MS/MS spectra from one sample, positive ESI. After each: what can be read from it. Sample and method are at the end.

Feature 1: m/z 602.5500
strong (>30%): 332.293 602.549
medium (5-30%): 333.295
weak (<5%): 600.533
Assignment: Ion formula probably C37H73NNaO3+. Another ion of the same compound would help confirm this. Retention 10.0 min.

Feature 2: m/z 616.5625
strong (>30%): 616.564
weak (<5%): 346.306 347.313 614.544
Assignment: Likely formula C38H75NO3 ([M+Na]+, ion C38H75NNaO3+). Class: Fatty Acyls. Another ion of the same compound would help confirm this. Retention 9.6 min.
Peak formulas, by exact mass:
  346.306 = C21H41NNaO+
  616.564 = precursor

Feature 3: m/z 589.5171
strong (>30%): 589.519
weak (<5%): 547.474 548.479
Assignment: Ion formula probably C38H69O4+. A better scan would help confirm this. Retention 9.9 min.

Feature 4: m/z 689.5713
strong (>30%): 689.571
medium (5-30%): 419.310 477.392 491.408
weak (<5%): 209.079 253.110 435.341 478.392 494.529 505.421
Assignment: Ion formula probably C43H77O6+. Retention 9.7 min.
Peak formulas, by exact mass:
  209.079 = C11H13O4+
  419.310 = C26H43O4+
  435.341 = C27H47O4+
  477.392 = C30H53O4+
  491.408 = C31H55O4+
  505.421 = C32H57O4+
  689.571 = precursor

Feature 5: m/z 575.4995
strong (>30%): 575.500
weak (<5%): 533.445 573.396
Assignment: Tentatively 6-heptadecanoyloxyoctadecanoic acid, CCCCCCCCCCCCCCCCC(=O)OC(CCCCCCCCCCCC)CCCCC(=O)O or a related isomer (C35H68O4, [M+Na]+). Class: Fatty Acyls. Another ion of the same compound would help confirm this. Retention 9.4 min.
Peak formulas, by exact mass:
  533.445 = C32H62NaO4+
  575.500 = precursor

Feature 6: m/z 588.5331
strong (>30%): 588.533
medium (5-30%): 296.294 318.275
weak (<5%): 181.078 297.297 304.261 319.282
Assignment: A weak lead: Cer 36:1;O2, C36H71NO3, [M+Na]+. Another ion of the same compound would help confirm this. Retention 9.8 min.
Peak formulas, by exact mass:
  296.294 = C19H38NO+
  588.533 = precursor

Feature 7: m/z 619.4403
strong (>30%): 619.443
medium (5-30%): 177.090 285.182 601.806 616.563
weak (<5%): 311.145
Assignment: Tentative formulas, best first: C33H63O10+ (65% of fragment height). Retention 9.8 min.

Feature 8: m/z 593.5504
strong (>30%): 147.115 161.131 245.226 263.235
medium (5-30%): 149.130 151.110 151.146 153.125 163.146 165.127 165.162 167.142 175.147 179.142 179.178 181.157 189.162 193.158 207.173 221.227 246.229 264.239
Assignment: Ion formula probably C38H73O4+. Class: Fatty Acyls. Retention 10.1 min.
Peak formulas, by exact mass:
  147.115 = C11H15+
  149.130 = C11H17+
  151.110 = C10H15O+
  151.146 = C11H19+
  153.125 = C10H17O+
  161.131 = C12H17+
  163.146 = C12H19+
  165.127 = C11H17O+
  165.162 = C12H21+
  167.142 = C11H19O+
  175.147 = C13H19+
  179.142 = C12H19O+
  179.178 = C13H23+
  181.157 = C12H21O+
  189.162 = C14H21+
  193.158 = C13H21O+
  207.173 = C14H23O+
  221.227 = C16H29+
  245.226 = C18H29+
  263.235 = C18H31O+

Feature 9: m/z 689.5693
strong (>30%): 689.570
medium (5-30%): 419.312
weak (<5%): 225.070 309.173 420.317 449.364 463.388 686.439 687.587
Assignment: Ion formula probably C41H78NaO6+. A better scan would help confirm this. Retention 10.3 min.

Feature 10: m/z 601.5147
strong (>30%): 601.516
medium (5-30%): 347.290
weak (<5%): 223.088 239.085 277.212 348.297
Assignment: Likely formula C37H70O4 ([M+Na]+, ion C37H70NaO4+). Another ion of the same compound would help confirm this. Retention 9.4 min.

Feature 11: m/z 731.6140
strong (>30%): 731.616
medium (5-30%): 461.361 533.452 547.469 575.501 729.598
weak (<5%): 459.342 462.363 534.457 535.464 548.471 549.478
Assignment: Ion formula probably C44H84NaO6+. Retention 10.5 min.
Peak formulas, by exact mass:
  459.342 = C27H48NaO4+
  461.361 = C27H50NaO4+
  731.616 = precursor

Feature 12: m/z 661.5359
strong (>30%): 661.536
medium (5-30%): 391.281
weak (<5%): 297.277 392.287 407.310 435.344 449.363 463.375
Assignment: Tentative formulas, best first: C41H73O6+ (100% of fragment height). Retention 9.4 min.

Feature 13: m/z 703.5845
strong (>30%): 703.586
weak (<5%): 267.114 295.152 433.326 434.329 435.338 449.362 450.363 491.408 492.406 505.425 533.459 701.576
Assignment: Ion formula probably C42H80NaO6+. Retention 10.2 min.
Peak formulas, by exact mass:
  433.326 = C25H46NaO4+
  435.338 = C25H48NaO4+
  449.362 = C28H49O4+
  491.408 = C31H55O4+
  505.425 = C32H57O4+
  703.586 = precursor

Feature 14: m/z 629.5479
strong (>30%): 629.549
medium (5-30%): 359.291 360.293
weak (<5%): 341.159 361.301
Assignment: Ion formula probably C41H73O4+. Class: Fatty Acyls. Retention 10.7 min.
Peak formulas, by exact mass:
  359.291 = C24H39O2+
  629.549 = precursor

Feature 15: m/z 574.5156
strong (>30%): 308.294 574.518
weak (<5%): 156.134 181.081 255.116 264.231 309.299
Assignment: Ion formula probably C35H69NNaO3+. Another ion of the same compound would help confirm this. Retention 9.2 min.
Peak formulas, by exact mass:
  181.081 = C8H14NaO3+
  264.231 = C17H30NO+
  308.294 = C20H38NO+
  574.518 = precursor

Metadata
Acquired on: maXis
Run type: standard
Method: LC-MS/MS, maXis Q-ToF, positive mode
Material: synthetic acyl ester mixture with fatty acid C17:0
Data set: Synthetic mixtures of acyl esters
